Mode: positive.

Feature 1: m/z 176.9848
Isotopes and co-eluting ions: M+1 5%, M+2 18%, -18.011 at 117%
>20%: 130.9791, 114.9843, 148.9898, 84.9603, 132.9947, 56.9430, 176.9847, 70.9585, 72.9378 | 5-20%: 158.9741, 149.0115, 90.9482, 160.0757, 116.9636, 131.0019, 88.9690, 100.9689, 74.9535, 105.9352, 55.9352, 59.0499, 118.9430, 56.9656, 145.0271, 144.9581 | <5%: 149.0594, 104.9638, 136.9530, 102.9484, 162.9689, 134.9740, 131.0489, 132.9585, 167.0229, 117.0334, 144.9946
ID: Reads as inorganic or metal-containing ion. Confidence 0.80. It comes off at 4.6 min. CE 40.

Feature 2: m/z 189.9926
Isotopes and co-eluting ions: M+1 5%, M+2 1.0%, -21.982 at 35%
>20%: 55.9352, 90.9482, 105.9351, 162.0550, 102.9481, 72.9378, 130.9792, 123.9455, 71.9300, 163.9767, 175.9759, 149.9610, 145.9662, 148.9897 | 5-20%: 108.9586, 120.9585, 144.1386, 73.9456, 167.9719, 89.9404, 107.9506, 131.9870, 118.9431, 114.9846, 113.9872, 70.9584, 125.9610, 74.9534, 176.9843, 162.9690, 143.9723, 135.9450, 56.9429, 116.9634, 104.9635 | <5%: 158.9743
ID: Reads as inorganic or metal-containing ion. Confidence 0.80. It comes off at 4.6 min. CE 40.

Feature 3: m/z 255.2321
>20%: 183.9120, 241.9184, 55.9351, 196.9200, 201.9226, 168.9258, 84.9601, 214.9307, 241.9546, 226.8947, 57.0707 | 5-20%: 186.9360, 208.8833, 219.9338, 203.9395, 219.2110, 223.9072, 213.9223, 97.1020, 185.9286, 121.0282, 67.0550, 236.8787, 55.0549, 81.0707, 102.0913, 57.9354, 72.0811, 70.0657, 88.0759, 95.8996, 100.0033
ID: Ion formula probably C16H31O2+. The call may need more than this one scan. Much of the strong signal is not assigned to this ion. The spectrum may be mixed. It comes off at 4.6 min. CE 40.

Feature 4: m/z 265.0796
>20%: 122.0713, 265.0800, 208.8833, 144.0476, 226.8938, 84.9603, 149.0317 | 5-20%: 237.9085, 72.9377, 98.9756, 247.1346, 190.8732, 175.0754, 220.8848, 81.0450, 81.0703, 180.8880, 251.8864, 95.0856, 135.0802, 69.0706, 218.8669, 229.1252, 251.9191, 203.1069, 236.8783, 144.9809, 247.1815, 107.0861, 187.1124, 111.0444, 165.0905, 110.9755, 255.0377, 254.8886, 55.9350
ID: Composition C10H14N2NaO5+; not identified further. A better scan would help confirm this. The spectrum may be mixed. It comes off at 4.6 min. CE 40.

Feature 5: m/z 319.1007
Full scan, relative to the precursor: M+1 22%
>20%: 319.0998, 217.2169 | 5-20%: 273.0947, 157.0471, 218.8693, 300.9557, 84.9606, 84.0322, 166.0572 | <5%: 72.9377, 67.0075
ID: Composition C11H20NaO9+; not identified further. A better scan would help confirm this. It comes off at 4.6 min. CE 40.

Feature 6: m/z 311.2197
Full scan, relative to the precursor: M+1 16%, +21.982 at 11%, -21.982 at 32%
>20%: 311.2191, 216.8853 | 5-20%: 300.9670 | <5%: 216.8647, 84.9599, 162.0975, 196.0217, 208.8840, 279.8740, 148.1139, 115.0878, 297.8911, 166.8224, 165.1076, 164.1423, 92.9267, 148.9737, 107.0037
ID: Ion formula probably C16H32NaO4+. This ion alone may not settle the call. It comes off at 4.6 min. CE 40.

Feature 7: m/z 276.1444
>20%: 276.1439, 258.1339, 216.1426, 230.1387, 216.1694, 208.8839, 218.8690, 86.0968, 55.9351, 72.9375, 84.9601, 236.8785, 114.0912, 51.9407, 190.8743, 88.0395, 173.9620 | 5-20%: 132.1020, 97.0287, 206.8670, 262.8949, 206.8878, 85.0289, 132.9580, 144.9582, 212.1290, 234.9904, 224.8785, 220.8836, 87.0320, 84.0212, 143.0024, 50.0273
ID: Ion formula probably C12H22NO6+. The spectrum may be mixed. It comes off at 4.6 min. CE 40.

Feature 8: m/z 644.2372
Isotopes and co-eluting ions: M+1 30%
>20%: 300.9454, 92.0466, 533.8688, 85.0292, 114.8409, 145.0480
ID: Ion formula probably C25H42NO18+. A better scan would help confirm this. Much of the strong signal is not assigned to this ion. It comes off at 4.6 min. CE 40.

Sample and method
Species: Triticum aestivum
Instrument: Thermo Q Exactive HF-X Orbitrap
Extract: 80% methanol
Material: grain
Method: positive polarity, C18
Strain: Zhengmai 7698
Sample metadata: chromatography: Reversed phase; Thermo Hypersil GOLD C18 (100 x 2.1mm, 1.9um); cultivar: ZM7698
Project: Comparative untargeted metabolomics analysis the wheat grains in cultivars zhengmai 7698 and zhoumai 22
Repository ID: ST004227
